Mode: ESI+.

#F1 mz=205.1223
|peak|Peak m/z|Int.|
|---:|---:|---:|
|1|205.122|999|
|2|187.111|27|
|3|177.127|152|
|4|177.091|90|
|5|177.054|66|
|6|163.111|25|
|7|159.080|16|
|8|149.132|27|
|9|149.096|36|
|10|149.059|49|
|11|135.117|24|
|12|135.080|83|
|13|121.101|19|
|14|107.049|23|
Ion C13H17O2+, likely [M+H]+ of C13H16O2; structure open. Confidence 0.76. It comes off at 10.3 min.
Assigned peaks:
  m/z 107.049 C7H7O+ loss of C6H10O
  m/z 121.101 C9H13+ loss of C4H4O2
  m/z 135.080 C9H11O+ loss of C4H6O
  m/z 135.117 C10H15+ loss of C3H2O2
  m/z 149.059 C9H9O2+ loss of C4H8
  m/z 149.096 C10H13O+ loss of C3H4O
  m/z 149.132 C11H17+ loss of C2O2
  m/z 159.080 C11H11O+ loss of C2H6O
  m/z 163.111 C11H15O+ loss of C2H2O
  m/z 177.091 C11H13O2+ loss of C2H4
  m/z 177.127 C12H17O+ loss of CO
  m/z 187.111 C13H15O+ loss of H2O
  m/z 205.122 C13H17O2+ (precursor)

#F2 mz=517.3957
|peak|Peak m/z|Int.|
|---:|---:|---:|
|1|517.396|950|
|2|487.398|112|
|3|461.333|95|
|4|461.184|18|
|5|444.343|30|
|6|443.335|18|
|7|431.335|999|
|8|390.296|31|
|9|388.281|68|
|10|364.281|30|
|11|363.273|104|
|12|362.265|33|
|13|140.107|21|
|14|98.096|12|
Ranked ion formulas (unconfirmed): C26H53N4O6+ (score 0.10, explains 96%). It comes off at 18.3 min.

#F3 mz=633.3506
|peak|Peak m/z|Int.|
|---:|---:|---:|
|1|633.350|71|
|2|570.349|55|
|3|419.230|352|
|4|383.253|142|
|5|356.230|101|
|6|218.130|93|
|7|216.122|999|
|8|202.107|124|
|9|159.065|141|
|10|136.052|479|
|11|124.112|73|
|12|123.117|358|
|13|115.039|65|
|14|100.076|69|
Low-mass fragments fit 124.112 C8H14N+, 123.117 C9H15+, 115.039 C5H7O3+. It comes off at 21.4 min.

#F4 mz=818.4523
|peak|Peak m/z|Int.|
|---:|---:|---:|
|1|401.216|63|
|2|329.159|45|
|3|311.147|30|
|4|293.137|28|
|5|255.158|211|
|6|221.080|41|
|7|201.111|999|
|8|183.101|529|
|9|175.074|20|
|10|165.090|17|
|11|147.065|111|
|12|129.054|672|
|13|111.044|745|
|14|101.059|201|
Tentatively O=C1CCCCC(=O)OCCCCOC(=O)CCCCC(=O)OCCCCOC(=O)CCCCC(=O)OCCCCOC(=O)CCCCC(=O)OCCCCO1 (C40H64O16, [M+NH4]+). Confidence 0.61. It comes off at 12.1 min.
Assigned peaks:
  m/z 101.059 C5H9O2+
  m/z 111.044 C6H7O2+
  m/z 129.054 C6H9O3+
  m/z 147.065 C6H11O4+
  m/z 183.101 C10H15O3+
  m/z 201.111 C10H17O4+
  m/z 221.080 C12H13O4+
  m/z 255.158 C14H23O4+
  m/z 329.159 C16H25O7+
  m/z 401.216 C20H33O8+
Candidates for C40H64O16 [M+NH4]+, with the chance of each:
  O=C1CCCCC(=O)OCCCCOC(=O)CCCCC(=O)OCCCCOC(=O)CCCCC(=O)OCCCCOC(=O)CCCCC(=O)OCCCCO1 (61%)
  none of these (39%)

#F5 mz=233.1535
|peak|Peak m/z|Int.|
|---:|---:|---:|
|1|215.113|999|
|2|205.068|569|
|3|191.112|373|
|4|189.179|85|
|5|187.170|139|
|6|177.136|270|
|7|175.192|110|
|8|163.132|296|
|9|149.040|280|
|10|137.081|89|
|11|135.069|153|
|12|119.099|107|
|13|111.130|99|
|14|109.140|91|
Tentative composition C15H21O2+. This scan alone may not settle the call. Much of the strong signal is not assigned to this ion. It comes off at 12.1 min.

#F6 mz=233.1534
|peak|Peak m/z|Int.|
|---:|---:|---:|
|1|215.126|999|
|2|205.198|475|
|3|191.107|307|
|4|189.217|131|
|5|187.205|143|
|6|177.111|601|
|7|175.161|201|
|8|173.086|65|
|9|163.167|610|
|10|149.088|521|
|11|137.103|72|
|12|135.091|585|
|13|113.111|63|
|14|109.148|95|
Precursor loses C3H6 to 191.107. It comes off at 13.4 min.

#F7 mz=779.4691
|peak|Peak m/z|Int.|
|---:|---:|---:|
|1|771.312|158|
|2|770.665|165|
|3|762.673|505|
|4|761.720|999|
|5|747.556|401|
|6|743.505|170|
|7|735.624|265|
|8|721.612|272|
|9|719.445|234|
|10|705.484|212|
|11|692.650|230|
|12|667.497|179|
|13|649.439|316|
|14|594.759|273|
Tentative composition C44H68NaO10+. Much of the strong signal is not assigned to this ion. It comes off at 15.3 min.

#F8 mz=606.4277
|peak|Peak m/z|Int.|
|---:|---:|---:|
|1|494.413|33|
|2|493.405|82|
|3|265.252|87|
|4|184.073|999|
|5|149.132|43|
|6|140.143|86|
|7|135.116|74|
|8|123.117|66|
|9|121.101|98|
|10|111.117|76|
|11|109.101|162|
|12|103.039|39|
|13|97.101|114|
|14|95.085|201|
Low-mass fragments fit 140.143 C9H18N+, 135.116 C10H15+, 123.117 C9H15+, 121.101 C9H13+, 111.117 C8H15+, 109.101 C8H13+, 97.101 C7H13+, 95.085 C7H11+. Ranked ion formulas (unconfirmed): C35H61NO5P+ (score 0.13, explains 94%). It comes off at 20.3 min.

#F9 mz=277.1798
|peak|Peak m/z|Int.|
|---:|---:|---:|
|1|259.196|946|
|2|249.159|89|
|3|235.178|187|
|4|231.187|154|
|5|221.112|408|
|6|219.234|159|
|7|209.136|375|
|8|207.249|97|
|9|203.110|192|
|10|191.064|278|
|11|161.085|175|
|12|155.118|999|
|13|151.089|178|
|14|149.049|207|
Ion formula C17H25O3+; adduct and structure open. This scan alone may not settle the call. Much of the strong signal is not assigned to this ion. It comes off at 13.6 min.

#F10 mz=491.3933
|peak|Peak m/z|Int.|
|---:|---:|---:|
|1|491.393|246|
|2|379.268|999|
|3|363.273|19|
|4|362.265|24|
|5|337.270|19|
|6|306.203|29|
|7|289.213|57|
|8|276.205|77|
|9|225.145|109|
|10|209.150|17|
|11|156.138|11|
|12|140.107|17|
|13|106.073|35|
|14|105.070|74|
Low-mass fragments fit 105.070 C8H9+. Ranked ion formulas (unconfirmed): C28H51N4O3+ (score 0.17, explains 96%). It comes off at 18.6 min.

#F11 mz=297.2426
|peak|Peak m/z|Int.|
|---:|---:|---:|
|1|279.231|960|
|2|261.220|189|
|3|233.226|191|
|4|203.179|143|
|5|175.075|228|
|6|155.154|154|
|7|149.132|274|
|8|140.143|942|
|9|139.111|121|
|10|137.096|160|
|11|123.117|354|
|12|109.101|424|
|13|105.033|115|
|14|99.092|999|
Ion formula C18H33O3+; adduct and structure open. Confidence 0.99. It comes off at 11.3 min.
Assigned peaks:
  m/z 105.033 C7H5O+
  m/z 109.101 C8H13+
  m/z 123.117 C9H15+
  m/z 137.096 C9H13O+
  m/z 139.111 C9H15O+
  m/z 149.132 C11H17+
  m/z 203.179 C15H23+ loss of C3H10O3
  m/z 233.226 C17H29+ loss of CH2O2 + H2O
  m/z 261.220 C18H29O+ loss of 2 H2O
  m/z 279.231 C18H31O2+ loss of H2O

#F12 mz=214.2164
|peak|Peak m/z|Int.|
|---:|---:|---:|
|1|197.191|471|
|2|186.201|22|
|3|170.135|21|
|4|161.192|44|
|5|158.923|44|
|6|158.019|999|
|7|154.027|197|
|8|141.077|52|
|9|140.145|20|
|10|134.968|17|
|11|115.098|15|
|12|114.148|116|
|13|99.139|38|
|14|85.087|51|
Tentative composition C13H28NO+. It comes off at 18.9 min.

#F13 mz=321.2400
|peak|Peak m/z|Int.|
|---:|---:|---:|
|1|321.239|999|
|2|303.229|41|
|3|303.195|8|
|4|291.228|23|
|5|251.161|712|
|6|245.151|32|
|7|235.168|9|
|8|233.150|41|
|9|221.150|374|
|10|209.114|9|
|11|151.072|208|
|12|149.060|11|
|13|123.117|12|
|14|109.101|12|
Tentative composition C18H34NaO3+. This spectrum alone may not be enough to confirm it. Confidence 0.71. It comes off at 11.3 min.
Assigned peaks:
  m/z 151.072 C7H12NaO2+
  m/z 221.150 C12H22NaO2+
  m/z 233.150 C13H22NaO2+ loss of C5H12O
  m/z 251.161 C13H24NaO3+ loss of C5H10
  m/z 303.229 C18H32NaO2+ loss of H2O
  m/z 321.239 C18H34NaO3+ (precursor)

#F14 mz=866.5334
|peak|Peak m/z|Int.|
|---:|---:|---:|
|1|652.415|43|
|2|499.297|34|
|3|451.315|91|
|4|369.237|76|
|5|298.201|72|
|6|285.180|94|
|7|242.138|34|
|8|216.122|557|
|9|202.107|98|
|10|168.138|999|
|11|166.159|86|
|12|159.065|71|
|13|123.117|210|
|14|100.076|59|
Low-mass fragments fit 166.159 C11H20N+, 123.117 C9H15+. It comes off at 18.3 min.

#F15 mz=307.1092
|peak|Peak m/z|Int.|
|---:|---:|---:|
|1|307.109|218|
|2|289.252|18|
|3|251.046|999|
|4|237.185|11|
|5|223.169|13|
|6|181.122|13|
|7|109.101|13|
Precursor loses C4H8 to 251.046. Ranked ion formulas (unconfirmed): C17H20ClO3+ (score 0.15, explains 77%). It comes off at 21.4 min.

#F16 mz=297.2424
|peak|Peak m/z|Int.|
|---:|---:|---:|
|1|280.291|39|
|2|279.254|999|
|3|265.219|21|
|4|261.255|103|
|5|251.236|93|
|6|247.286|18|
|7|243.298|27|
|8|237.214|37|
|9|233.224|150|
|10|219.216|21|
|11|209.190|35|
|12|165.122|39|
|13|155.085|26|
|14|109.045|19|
Tentative composition C18H33O3+. Much of the strong signal is not assigned to this ion. It comes off at 12.4 min.

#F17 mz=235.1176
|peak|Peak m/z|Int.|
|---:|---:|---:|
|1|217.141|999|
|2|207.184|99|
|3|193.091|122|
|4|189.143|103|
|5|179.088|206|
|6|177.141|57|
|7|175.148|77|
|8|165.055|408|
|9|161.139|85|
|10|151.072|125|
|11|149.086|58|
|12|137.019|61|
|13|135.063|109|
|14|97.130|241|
Low-mass fragments fit 161.139 C6H17N4O+. It comes off at 12.8 min.

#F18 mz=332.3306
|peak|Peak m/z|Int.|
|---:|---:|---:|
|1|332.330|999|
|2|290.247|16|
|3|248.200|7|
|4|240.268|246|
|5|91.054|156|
[M]+ of C23H42N; probably Benzyl-dimethyl-tetradecylammonium, CCCCCCCCCCCCCC[N+](C)(C)Cc1ccccc1 or a near isomer. Confidence 0.90. It comes off at 21.7 min.
Assigned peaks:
  m/z 91.054 C7H7+
  m/z 240.268 C16H34N+ loss of C7H8
  m/z 332.330 C23H42N+ (precursor)
Candidates, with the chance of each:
  Benzyl-dimethyl-tetradecylammonium, CCCCCCCCCCCCCC[N+](C)(C)Cc1ccccc1 as [M]+ (48%)
  N-benzyl-14-methylpentadecan-1-amine, CC(C)CCCCCCCCCCCCCNCc1ccccc1 as [M+H]+ (7%)
  N-benzylhexadecan-1-amine, CCCCCCCCCCCCCCCCNCc1ccccc1 as [M+H]+ (4%)
  none of these (41%)

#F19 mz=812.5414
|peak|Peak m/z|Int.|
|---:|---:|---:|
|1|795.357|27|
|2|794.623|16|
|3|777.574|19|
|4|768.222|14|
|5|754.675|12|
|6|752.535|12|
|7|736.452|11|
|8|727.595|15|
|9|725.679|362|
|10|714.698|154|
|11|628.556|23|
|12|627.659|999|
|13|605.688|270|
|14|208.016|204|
Tentative composition C44H79NO10P+. Much of the strong signal is not assigned to this ion. It comes off at 12.3 min.

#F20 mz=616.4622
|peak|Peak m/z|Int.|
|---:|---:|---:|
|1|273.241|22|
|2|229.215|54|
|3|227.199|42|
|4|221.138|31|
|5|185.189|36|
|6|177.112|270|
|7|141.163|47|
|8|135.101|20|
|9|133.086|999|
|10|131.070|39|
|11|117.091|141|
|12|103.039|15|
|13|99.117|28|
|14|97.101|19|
Tentatively CCCCCCCCCCOCCOCCOCCOCCOCCOCCOCCOCCOCCOCCO or a related isomer (C30H62O11, [M+NH4]+). Confidence 0.52. It comes off at 14.6 min.
Assigned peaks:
  m/z 117.091 C6H13O2+
  m/z 133.086 C6H13O3+
  m/z 141.163 C10H21+
  m/z 177.112 C8H17O4+
  m/z 227.199 C14H27O2+
  m/z 229.215 C14H29O2+
Candidates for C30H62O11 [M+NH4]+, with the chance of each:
  CCCCCCCCCCOCCOCCOCCOCCOCCOCCOCCOCCOCCOCCO (35%)
  none of these (65%)

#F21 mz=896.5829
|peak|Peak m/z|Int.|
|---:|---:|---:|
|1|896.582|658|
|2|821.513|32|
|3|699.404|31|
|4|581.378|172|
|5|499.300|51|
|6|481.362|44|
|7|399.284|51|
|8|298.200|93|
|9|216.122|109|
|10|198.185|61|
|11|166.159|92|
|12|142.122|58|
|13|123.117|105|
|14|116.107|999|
Low-mass fragments fit 166.159 C11H20N+, 123.117 C9H15+. It comes off at 23.1 min.

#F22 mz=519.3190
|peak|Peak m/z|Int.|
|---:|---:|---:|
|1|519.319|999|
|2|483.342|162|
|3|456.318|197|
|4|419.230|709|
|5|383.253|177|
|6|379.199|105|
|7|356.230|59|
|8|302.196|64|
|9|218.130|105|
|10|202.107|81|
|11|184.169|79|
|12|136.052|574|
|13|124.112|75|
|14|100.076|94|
Precursor loses HCl to 483.342. Low-mass fragments fit 124.112 C8H14N+. Ranked ion formulas (unconfirmed): C25H48N2O7P+ (score 0.16, explains 94%). It comes off at 15.5 min.

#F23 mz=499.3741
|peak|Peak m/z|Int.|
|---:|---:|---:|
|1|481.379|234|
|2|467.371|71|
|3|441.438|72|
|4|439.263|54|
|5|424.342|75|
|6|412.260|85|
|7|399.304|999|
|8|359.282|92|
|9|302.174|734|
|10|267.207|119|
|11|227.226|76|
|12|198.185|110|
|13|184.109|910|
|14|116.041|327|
Ion formula C27H51N2O6+; adduct and structure open. This scan alone may not settle the call. It comes off at 9.7 min.

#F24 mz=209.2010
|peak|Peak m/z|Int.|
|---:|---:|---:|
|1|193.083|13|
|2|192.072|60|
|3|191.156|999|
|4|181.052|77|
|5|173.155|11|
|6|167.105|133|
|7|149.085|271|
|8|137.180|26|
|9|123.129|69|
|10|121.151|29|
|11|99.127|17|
Ion formula C13H25N2+; adduct and structure open. This scan alone may not settle the call. Much of the strong signal is not assigned to this ion. It comes off at 18.7 min.

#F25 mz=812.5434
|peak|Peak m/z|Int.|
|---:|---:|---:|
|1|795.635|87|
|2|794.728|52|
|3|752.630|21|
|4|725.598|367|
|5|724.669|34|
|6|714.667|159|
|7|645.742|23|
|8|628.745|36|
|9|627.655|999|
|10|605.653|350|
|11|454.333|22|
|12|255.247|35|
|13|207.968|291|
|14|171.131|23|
Tentative composition C44H79NO10P+. Much of the strong signal is not assigned to this ion. It comes off at 18.8 min.

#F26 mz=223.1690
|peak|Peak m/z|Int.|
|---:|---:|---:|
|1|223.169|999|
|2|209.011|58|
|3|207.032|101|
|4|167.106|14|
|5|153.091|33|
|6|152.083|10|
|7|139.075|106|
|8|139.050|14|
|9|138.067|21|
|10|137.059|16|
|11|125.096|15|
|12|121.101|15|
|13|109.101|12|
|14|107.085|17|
Reads as siloxane background ion. Confidence 0.95. It comes off at 13.5 min.

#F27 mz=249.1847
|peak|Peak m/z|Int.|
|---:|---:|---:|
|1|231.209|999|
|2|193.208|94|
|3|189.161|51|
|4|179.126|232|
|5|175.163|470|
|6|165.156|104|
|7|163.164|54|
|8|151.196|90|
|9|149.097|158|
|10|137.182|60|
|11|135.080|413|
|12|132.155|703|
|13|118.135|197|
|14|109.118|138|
Ion formula C16H25O2+; adduct and structure open. This scan alone may not settle the call. Much of the strong signal is not assigned to this ion. It comes off at 22.5 min.

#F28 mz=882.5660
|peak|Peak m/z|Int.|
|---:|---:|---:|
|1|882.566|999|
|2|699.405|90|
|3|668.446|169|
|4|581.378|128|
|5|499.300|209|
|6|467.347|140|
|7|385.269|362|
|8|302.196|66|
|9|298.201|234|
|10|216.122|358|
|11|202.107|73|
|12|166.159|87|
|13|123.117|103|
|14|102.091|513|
Low-mass fragments fit 166.159 C11H20N+, 123.117 C9H15+. It comes off at 17.1 min.

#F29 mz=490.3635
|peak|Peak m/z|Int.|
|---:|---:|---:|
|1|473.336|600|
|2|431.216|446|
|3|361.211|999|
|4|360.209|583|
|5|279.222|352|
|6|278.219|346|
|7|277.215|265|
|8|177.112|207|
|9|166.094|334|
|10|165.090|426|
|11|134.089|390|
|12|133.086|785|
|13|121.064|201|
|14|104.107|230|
Precursor loses NH3 to 473.336. Low-mass fragments fit 104.107 C5H14NO+. Often a marker: 104.107 (choline); isomers are possible. It comes off at 15.7 min.

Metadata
Sample origin: Homo sapiens
Acquired on: LTQ Orbitrap Velos
Sample: treatment: mock infection (control); method: lipidomics LC-MS/MS, HSST3 column, positive mode; material: primary lung fibroblasts; time: 36 h
Dataset: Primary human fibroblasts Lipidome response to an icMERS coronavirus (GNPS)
